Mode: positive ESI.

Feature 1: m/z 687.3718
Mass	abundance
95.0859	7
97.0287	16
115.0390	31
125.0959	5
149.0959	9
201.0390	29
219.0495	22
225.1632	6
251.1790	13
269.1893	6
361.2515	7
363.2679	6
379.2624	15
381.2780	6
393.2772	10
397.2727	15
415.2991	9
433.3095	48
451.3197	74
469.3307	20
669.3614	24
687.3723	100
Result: Ion formula probably C38H55O11+. Estimated probability 0.76. Retention 386 s.
Annotated peaks: m/z 95.0859 C7H11+; m/z 97.0287 C5H5O2+; m/z 115.0390 C5H7O3+; m/z 125.0959 C8H13O+; m/z 149.0959 C10H13O+; m/z 201.0390 C8H9O6+; m/z 219.0495 C8H11O7+; m/z 225.1632 C17H21+; m/z 251.1790 C19H23+; m/z 269.1893 C19H25O+; m/z 361.2515 C26H33O+; m/z 363.2679 C26H35O+; m/z 379.2624 C26H35O2+; m/z 381.2780 C26H37O2+; m/z 393.2772 C27H37O2+; m/z 397.2727 C26H37O3+; m/z 415.2991 C30H39O+; m/z 433.3095 C30H41O2+; m/z 451.3197 C30H43O3+; m/z 469.3307 C30H45O4+; m/z 669.3614 C38H53O10+; m/z 687.3723 precursor

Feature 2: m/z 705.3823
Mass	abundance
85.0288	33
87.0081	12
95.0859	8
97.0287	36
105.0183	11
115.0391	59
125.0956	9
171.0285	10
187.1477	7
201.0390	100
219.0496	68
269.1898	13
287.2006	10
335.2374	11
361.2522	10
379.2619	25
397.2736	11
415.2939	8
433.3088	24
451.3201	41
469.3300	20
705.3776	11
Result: Likely formula C38H56O12 ([M+H]+, ion C38H57O12+). Estimated probability 0.72. Retention 386 s.
Annotated peaks: m/z 85.0288 C4H5O2+; m/z 87.0081 C3H3O3+; m/z 95.0859 C7H11+; m/z 97.0287 C5H5O2+; m/z 105.0183 C3H5O4+; m/z 115.0391 C5H7O3+; m/z 125.0956 C8H13O+; m/z 171.0285 C7H7O5+; m/z 187.1477 C14H19+; m/z 201.0390 C8H9O6+; m/z 219.0496 C8H11O7+; m/z 269.1898 C19H25O+; m/z 287.2006 C19H27O2+; m/z 335.2374 C24H31O+; m/z 361.2522 C26H33O+; m/z 379.2619 C26H35O2+; m/z 397.2736 C26H37O3+; m/z 433.3088 C30H41O2+; m/z 451.3201 C30H43O3+; m/z 469.3300 C30H45O4+; m/z 705.3776 precursor

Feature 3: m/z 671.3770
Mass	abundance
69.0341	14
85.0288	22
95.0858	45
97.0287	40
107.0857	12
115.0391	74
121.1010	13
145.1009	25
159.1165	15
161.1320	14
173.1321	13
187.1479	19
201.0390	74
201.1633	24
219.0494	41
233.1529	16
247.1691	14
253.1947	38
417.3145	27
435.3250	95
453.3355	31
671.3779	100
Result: Ion formula probably C36H56NaO10+. This ion alone may not settle the call. Estimated probability 0.75. Retention 387 s.
Annotated peaks: m/z 69.0341 C4H5O+; m/z 85.0288 C4H5O2+; m/z 95.0858 C7H11+; m/z 97.0287 C5H5O2+; m/z 107.0857 C8H11+; m/z 115.0391 C5H7O3+; m/z 145.1009 C11H13+; m/z 159.1165 C12H15+; m/z 161.1320 C12H17+; m/z 173.1321 C13H17+; m/z 187.1479 C14H19+; m/z 201.0390 C8H9O6+; m/z 201.1633 C15H21+; m/z 219.0494 C8H11O7+; m/z 233.1529 C15H21O2+; m/z 247.1691 C16H23O2+; m/z 253.1947 C19H25+; m/z 671.3779 precursor

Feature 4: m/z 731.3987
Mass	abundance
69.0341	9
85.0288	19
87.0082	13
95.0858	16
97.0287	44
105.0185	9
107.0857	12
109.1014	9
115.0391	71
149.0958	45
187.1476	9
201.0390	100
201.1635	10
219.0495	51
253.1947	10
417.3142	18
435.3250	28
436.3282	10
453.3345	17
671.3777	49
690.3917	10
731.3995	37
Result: Ion formula probably C40H59O12+. Estimated probability 0.75. Retention 387 s.
Annotated peaks: m/z 69.0341 C4H5O+; m/z 85.0288 C4H5O2+; m/z 87.0082 C3H3O3+; m/z 95.0858 C7H11+; m/z 97.0287 C5H5O2+; m/z 105.0185 C3H5O4+; m/z 107.0857 C8H11+; m/z 109.1014 C8H13+; m/z 115.0391 C5H7O3+; m/z 149.0958 C10H13O+; m/z 187.1476 C14H19+; m/z 201.0390 C8H9O6+; m/z 201.1635 C15H21+; m/z 219.0495 C8H11O7+; m/z 253.1947 C19H25+; m/z 417.3142 C30H41O+; m/z 435.3250 C30H43O2+; m/z 453.3345 C30H45O3+; m/z 671.3777 C38H55O10+; m/z 731.3995 precursor

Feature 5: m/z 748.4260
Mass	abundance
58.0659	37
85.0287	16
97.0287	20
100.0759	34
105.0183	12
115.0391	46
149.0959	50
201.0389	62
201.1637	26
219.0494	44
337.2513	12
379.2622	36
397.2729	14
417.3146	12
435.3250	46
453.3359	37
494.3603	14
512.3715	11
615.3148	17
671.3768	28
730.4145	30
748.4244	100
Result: Ion formula probably C40H62NO12+. This ion alone may not settle the call. Estimated probability 0.69. Retention 385 s.
Annotated peaks: m/z 85.0287 C4H5O2+; m/z 97.0287 C5H5O2+; m/z 105.0183 C3H5O4+; m/z 115.0391 C5H7O3+; m/z 149.0959 C10H13O+; m/z 201.0389 C8H9O6+; m/z 201.1637 C15H21+; m/z 219.0494 C8H11O7+; m/z 337.2513 C24H33O+; m/z 379.2622 C26H35O2+; m/z 397.2729 C26H37O3+; m/z 417.3146 C30H41O+; m/z 435.3250 C30H43O2+; m/z 453.3359 C30H45O3+; m/z 494.3603 C29H50O6+•; m/z 615.3148 C34H47O10+; m/z 671.3768 C38H55O10+; m/z 730.4145 C40H60NO11+; m/z 748.4244 precursor

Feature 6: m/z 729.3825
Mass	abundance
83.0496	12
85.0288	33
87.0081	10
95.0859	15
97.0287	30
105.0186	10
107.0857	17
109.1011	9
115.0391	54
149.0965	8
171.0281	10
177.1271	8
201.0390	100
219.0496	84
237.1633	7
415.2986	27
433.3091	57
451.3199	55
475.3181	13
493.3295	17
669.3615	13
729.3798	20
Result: Likely formula C38H58O12 ([M+Na]+, ion C38H58NaO12+). A better scan would help confirm this. Estimated probability 0.92. Retention 384 s.
Annotated peaks: m/z 83.0496 C5H7O+; m/z 85.0288 C4H5O2+; m/z 87.0081 C3H3O3+; m/z 95.0859 C7H11+; m/z 97.0287 C5H5O2+; m/z 105.0186 C3H5O4+; m/z 107.0857 C8H11+; m/z 109.1011 C8H13+; m/z 115.0391 C5H7O3+; m/z 149.0965 C10H13O+; m/z 171.0281 C7H7O5+; m/z 177.1271 C12H17O+; m/z 201.0390 C8H9O6+; m/z 219.0496 C8H11O7+; m/z 237.1633 C18H21+; m/z 475.3181 C30H44NaO3+; m/z 669.3615 C36H54NaO10+; m/z 729.3798 precursor

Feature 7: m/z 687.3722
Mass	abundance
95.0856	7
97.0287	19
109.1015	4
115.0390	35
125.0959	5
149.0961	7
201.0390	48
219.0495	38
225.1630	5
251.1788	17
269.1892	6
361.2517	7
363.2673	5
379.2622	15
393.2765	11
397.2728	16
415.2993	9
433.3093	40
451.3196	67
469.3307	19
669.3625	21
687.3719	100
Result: Ion formula probably C38H55O11+. Estimated probability 0.76. Retention 387 s.
Annotated peaks: m/z 95.0856 C7H11+; m/z 97.0287 C5H5O2+; m/z 109.1015 C8H13+; m/z 115.0390 C5H7O3+; m/z 125.0959 C8H13O+; m/z 149.0961 C10H13O+; m/z 201.0390 C8H9O6+; m/z 219.0495 C8H11O7+; m/z 225.1630 C17H21+; m/z 251.1788 C19H23+; m/z 269.1892 C19H25O+; m/z 361.2517 C26H33O+; m/z 363.2673 C26H35O+; m/z 379.2622 C26H35O2+; m/z 397.2728 C26H37O3+; m/z 415.2993 C30H39O+; m/z 433.3093 C30H41O2+; m/z 451.3196 C30H43O3+; m/z 469.3307 C30H45O4+; m/z 669.3625 C38H53O10+; m/z 687.3719 precursor

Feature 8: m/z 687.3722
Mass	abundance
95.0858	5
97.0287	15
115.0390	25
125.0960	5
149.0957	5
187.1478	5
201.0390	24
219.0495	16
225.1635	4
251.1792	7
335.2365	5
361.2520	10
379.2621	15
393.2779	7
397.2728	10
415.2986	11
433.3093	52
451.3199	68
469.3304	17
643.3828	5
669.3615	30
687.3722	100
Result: Ion formula probably C38H55O11+. Estimated probability 0.76. Retention 385 s.
Annotated peaks: m/z 95.0858 C7H11+; m/z 97.0287 C5H5O2+; m/z 115.0390 C5H7O3+; m/z 125.0960 C8H13O+; m/z 149.0957 C10H13O+; m/z 187.1478 C14H19+; m/z 201.0390 C8H9O6+; m/z 219.0495 C8H11O7+; m/z 225.1635 C17H21+; m/z 251.1792 C19H23+; m/z 335.2365 C24H31O+; m/z 361.2520 C26H33O+; m/z 379.2621 C26H35O2+; m/z 393.2779 C27H37O2+; m/z 397.2728 C26H37O3+; m/z 415.2986 C30H39O+; m/z 433.3093 C30H41O2+; m/z 451.3199 C30H43O3+; m/z 469.3304 C30H45O4+; m/z 643.3828 C37H55O9+; m/z 669.3615 C38H53O10+; m/z 687.3722 precursor

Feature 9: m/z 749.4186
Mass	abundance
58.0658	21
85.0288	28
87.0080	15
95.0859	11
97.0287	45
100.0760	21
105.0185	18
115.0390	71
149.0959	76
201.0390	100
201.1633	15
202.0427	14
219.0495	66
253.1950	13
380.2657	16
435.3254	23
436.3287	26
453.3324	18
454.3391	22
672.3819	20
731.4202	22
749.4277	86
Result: Fragments with one fitting formula: 115.0390 C5H7O3+, 105.0185 C3H5O4+, 100.0760 C5H10NO+, 97.0287 C5H5O2+, 95.0859 C7H11+, 87.0080 C3H3O3+, 85.0288 C4H5O2+, 58.0658 C3H8N+. Formula: undetermined. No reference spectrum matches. Retention 385 s.

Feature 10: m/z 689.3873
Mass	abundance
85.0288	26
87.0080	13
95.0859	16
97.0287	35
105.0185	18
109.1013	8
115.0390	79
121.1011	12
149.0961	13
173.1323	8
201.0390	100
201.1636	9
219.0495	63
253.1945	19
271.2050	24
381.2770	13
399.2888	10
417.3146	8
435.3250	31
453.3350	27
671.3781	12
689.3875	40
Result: Ion formula probably C38H57O11+. Estimated probability 0.51. Retention 385 s.
Annotated peaks: m/z 85.0288 C4H5O2+; m/z 87.0080 C3H3O3+; m/z 95.0859 C7H11+; m/z 97.0287 C5H5O2+; m/z 105.0185 C3H5O4+; m/z 109.1013 C8H13+; m/z 115.0390 C5H7O3+; m/z 149.0961 C10H13O+; m/z 173.1323 C13H17+; m/z 201.0390 C8H9O6+; m/z 201.1636 C15H21+; m/z 219.0495 C8H11O7+; m/z 253.1945 C19H25+; m/z 271.2050 C19H27O+; m/z 399.2888 C26H39O3+; m/z 417.3146 C30H41O+; m/z 435.3250 C30H43O2+; m/z 453.3350 C30H45O3+; m/z 671.3781 C38H55O10+; m/z 689.3875 precursor

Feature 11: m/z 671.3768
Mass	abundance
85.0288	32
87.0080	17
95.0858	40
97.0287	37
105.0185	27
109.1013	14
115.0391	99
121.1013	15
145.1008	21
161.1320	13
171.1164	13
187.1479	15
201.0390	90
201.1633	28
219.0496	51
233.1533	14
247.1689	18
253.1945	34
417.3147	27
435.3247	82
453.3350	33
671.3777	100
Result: Fragments with one fitting formula: 171.1164 C13H15+, 161.1320 C12H17+, 145.1008 C11H13+, 115.0391 C5H7O3+, 109.1013 C8H13+, 105.0185 C3H5O4+, 97.0287 C5H5O2+, 95.0858 C7H11+, 87.0080 C3H3O3+, 85.0288 C4H5O2+. Formula candidates: C31H60O13P+ (100% of fragment height); C38H55O10+ (100% of fragment height). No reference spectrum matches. Retention 385 s.

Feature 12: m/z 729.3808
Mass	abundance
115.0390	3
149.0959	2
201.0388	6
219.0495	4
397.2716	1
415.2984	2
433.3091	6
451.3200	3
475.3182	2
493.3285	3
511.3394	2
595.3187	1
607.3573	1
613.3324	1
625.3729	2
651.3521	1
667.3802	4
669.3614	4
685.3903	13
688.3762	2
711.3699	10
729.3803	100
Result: Likely formula C38H58O12 ([M+Na]+, ion C38H58NaO12+). Estimated probability 0.80. Retention 387 s.
Possible structures for C38H58O12 [M+Na]+ (probability): CC1C2OC(C)(C)C(O)C2(O)OC2CC3(C)C4CCC5C(C)(C)C(OC6OCC(O)C(O)C6OC(=O)CC(=O)O)CCC56CC46CCC3(C)C21: 0.18; other: 0.82
Annotated peaks: m/z 115.0390 C5H7O3+; m/z 149.0959 C10H13O+; m/z 201.0388 C8H9O6+; m/z 219.0495 C8H11O7+; m/z 397.2716 C24H38NaO3+; m/z 475.3182 C30H44NaO3+; m/z 493.3285 C30H46NaO4+; m/z 511.3394 C30H48NaO5+; m/z 613.3324 C33H50NaO9+; m/z 667.3802 C37H56NaO9+; m/z 669.3614 C36H54NaO10+; m/z 685.3903 C37H58NaO10+; m/z 711.3699 C38H56NaO11+; m/z 729.3803 precursor

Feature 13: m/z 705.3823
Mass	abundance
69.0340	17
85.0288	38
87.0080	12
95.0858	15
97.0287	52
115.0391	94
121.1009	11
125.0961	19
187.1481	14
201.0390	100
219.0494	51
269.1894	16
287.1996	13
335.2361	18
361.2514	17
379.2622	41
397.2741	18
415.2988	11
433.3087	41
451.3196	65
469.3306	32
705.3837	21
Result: Likely formula C38H56O12 ([M+H]+, ion C38H57O12+). Estimated probability 0.72. Retention 386 s.
Annotated peaks: m/z 69.0340 C4H5O+; m/z 85.0288 C4H5O2+; m/z 87.0080 C3H3O3+; m/z 95.0858 C7H11+; m/z 97.0287 C5H5O2+; m/z 115.0391 C5H7O3+; m/z 125.0961 C8H13O+; m/z 187.1481 C14H19+; m/z 201.0390 C8H9O6+; m/z 219.0494 C8H11O7+; m/z 269.1894 C19H25O+; m/z 287.1996 C19H27O2+; m/z 335.2361 C24H31O+; m/z 361.2514 C26H33O+; m/z 379.2622 C26H35O2+; m/z 397.2741 C26H37O3+; m/z 415.2988 C30H39O+; m/z 433.3087 C30H41O2+; m/z 451.3196 C30H43O3+; m/z 469.3306 C30H45O4+; m/z 705.3837 precursor

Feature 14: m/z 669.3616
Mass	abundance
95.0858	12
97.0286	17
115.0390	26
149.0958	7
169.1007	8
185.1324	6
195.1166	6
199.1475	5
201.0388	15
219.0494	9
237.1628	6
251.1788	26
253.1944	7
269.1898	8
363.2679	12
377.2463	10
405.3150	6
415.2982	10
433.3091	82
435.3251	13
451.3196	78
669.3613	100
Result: Fragments with one fitting formula: 169.1007 C13H13+, 115.0390 C5H7O3+, 97.0286 C5H5O2+, 95.0858 C7H11+. Formula candidates: C38H53O10+ (100% of fragment height); C31H58O13P+ (100% of fragment height); C36H54NaO10+ (100% of fragment height). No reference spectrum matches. Retention 386 s.

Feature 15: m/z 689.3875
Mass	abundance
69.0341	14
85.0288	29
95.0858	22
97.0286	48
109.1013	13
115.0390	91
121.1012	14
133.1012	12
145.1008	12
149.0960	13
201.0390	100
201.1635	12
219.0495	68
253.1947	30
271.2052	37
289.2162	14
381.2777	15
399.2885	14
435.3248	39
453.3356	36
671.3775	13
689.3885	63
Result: Ion formula probably C38H57O11+. Estimated probability 0.51. Retention 387 s.
Annotated peaks: m/z 69.0341 C4H5O+; m/z 85.0288 C4H5O2+; m/z 95.0858 C7H11+; m/z 97.0286 C5H5O2+; m/z 109.1013 C8H13+; m/z 115.0390 C5H7O3+; m/z 133.1012 C10H13+; m/z 145.1008 C11H13+; m/z 149.0960 C10H13O+; m/z 201.0390 C8H9O6+; m/z 201.1635 C15H21+; m/z 219.0495 C8H11O7+; m/z 253.1947 C19H25+; m/z 271.2052 C19H27O+; m/z 289.2162 C19H29O2+; m/z 381.2777 C26H37O2+; m/z 399.2885 C26H39O3+; m/z 435.3248 C30H43O2+; m/z 453.3356 C30H45O3+; m/z 671.3775 C38H55O10+; m/z 689.3885 precursor

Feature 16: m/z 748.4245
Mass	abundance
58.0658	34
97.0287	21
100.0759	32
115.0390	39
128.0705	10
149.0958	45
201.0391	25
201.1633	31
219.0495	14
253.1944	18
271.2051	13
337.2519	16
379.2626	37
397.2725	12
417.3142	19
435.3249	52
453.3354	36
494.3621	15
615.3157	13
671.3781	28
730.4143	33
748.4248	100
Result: Neutral losses: H2O to 730.4143. Formula candidates: C33H67NO15P+ (100% of fragment height); C40H62NO12+ (100% of fragment height). Assuming C33H67NO15P+: peaks explained: 730.4143 C33H65NO14P+, 671.3781 C31H60O13P+, 615.3157 C27H52O13P+, 494.3621 C25H53NO6P+, 453.3354 C23H50O6P+, 435.3249 C23H48O5P+, 417.3142 C23H46O4P+, 271.2051 C19H27O+, 253.1944 C19H25+, 219.0495 C8H11O7+, 201.1633 C15H21+, 201.0391 C8H9O6+, 149.0958 C10H13O+, 128.0705 C6H10NO2+, 115.0390 C5H7O3+, 100.0759 C5H10NO+, 97.0287 C5H5O2+, 58.0658 C3H8N+. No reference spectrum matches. Retention 388 s.

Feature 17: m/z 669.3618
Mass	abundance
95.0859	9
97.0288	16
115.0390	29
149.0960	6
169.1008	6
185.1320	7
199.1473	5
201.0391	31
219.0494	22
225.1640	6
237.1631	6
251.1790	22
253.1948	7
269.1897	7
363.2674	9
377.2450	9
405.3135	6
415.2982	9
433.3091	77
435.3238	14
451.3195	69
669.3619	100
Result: Fragments with one fitting formula: 169.1008 C13H13+, 115.0390 C5H7O3+, 97.0288 C5H5O2+, 95.0859 C7H11+. Formula candidates: C31H58O13P+ (100% of fragment height). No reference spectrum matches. Retention 387 s.

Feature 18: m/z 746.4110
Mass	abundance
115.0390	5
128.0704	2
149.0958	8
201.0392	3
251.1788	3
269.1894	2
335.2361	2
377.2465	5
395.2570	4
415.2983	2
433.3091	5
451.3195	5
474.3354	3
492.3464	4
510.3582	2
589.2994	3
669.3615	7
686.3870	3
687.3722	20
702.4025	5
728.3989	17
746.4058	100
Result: Neutral losses: H2O to 728.3989. Formula candidates: C40H60NO12+ (95% of fragment height); C38H61NNaO12+ (95% of fragment height). If right, neutral C40H59NO12, [M+H]+. Assuming C40H60NO12+: main product ions: 728.3989 C40H58NO11+, 687.3722 C38H55O11+, 686.3870 C38H56NO10+, 669.3615 C38H53O10+, 589.2994 C32H45O10+, 510.3582 C32H48NO4+, 492.3464 C32H46NO3+, 474.3354 C32H44NO2+, 451.3195 C30H43O3+, 433.3091 C30H41O2+, 415.2983 C30H39O+, 395.2570 C26H35O3+, 377.2465 C26H33O2+, 335.2361 C24H31O+, 269.1894 C19H25O+, 251.1788 C19H23+, 201.0392 C8H9O6+, 149.0958 C10H13O+, 128.0704 C6H10NO2+, 115.0390 C5H7O3+. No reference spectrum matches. Retention 385 s.

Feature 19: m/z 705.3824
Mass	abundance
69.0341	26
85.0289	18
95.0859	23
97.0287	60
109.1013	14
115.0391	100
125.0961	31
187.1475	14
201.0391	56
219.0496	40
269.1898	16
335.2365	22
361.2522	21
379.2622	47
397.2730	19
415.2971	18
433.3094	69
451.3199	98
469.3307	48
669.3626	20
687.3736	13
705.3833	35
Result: Likely formula C38H56O12 ([M+H]+, ion C38H57O12+). Estimated probability 0.71. Retention 384 s.
Annotated peaks: m/z 69.0341 C4H5O+; m/z 85.0289 C4H5O2+; m/z 95.0859 C7H11+; m/z 97.0287 C5H5O2+; m/z 109.1013 C8H13+; m/z 115.0391 C5H7O3+; m/z 125.0961 C8H13O+; m/z 187.1475 C14H19+; m/z 201.0391 C8H9O6+; m/z 219.0496 C8H11O7+; m/z 269.1898 C19H25O+; m/z 335.2365 C24H31O+; m/z 361.2522 C26H33O+; m/z 379.2622 C26H35O2+; m/z 397.2730 C26H37O3+; m/z 433.3094 C30H41O2+; m/z 451.3199 C30H43O3+; m/z 469.3307 C30H45O4+; m/z 669.3626 C38H53O10+; m/z 687.3736 C38H55O11+; m/z 705.3833 precursor

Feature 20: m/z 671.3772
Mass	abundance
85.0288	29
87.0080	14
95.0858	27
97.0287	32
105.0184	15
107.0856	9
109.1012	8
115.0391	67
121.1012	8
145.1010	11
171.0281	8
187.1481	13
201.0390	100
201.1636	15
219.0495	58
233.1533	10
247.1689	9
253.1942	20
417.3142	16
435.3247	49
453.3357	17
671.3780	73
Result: Fragments with one fitting formula: 145.1010 C11H13+, 115.0391 C5H7O3+, 109.1012 C8H13+, 107.0856 C8H11+, 105.0184 C3H5O4+, 97.0287 C5H5O2+, 95.0858 C7H11+, 87.0080 C3H3O3+, 85.0288 C4H5O2+. Formula candidates: C38H55O10+ (100% of fragment height). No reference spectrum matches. Retention 384 s.

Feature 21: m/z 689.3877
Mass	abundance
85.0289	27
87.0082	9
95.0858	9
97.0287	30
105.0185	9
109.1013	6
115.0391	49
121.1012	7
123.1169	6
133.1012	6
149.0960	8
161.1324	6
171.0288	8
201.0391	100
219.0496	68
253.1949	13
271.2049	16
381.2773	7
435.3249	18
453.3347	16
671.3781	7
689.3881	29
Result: Ion formula probably C38H57O11+. Estimated probability 0.51. Retention 384 s.
Annotated peaks: m/z 85.0289 C4H5O2+; m/z 87.0082 C3H3O3+; m/z 95.0858 C7H11+; m/z 97.0287 C5H5O2+; m/z 105.0185 C3H5O4+; m/z 109.1013 C8H13+; m/z 115.0391 C5H7O3+; m/z 123.1169 C9H15+; m/z 133.1012 C10H13+; m/z 149.0960 C10H13O+; m/z 161.1324 C12H17+; m/z 171.0288 C7H7O5+; m/z 201.0391 C8H9O6+; m/z 219.0496 C8H11O7+; m/z 253.1949 C19H25+; m/z 271.2049 C19H27O+; m/z 381.2773 C26H37O2+; m/z 435.3249 C30H43O2+; m/z 453.3347 C30H45O3+; m/z 671.3781 C38H55O10+; m/z 689.3881 precursor

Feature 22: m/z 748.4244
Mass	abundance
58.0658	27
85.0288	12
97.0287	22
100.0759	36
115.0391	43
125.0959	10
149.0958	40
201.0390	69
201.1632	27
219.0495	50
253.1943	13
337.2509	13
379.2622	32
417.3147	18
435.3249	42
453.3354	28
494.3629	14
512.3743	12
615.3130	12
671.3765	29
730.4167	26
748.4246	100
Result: Neutral losses: H2O to 730.4167. Formula candidates: C38H63NNaO12+ (100% of fragment height); C40H62NO12+ (93% of fragment height). If right, neutral C38H63NO12, [M+Na]+. Assuming C38H63NNaO12+: main product ions: 730.4167 C38H61NNaO11+, 615.3130 C32H48NaO10+, 512.3743 C32H50NO4+, 417.3147 C28H42NaO+, 337.2509 C22H34NaO+, 253.1943 C19H25+, 219.0495 C8H11O7+, 201.1632 C15H21+, 201.0390 C8H9O6+, 149.0958 C10H13O+, 125.0959 C8H13O+, 115.0391 C5H7O3+, 100.0759 C5H10NO+, 97.0287 C5H5O2+, 85.0288 C4H5O2+, 58.0658 C3H8N+. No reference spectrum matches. Retention 387 s.

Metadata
Species: Actaea racemosa
Instrument: Orbitrap Fusion
Setting: botanical garden, adult live plants
Material: leaf
Title: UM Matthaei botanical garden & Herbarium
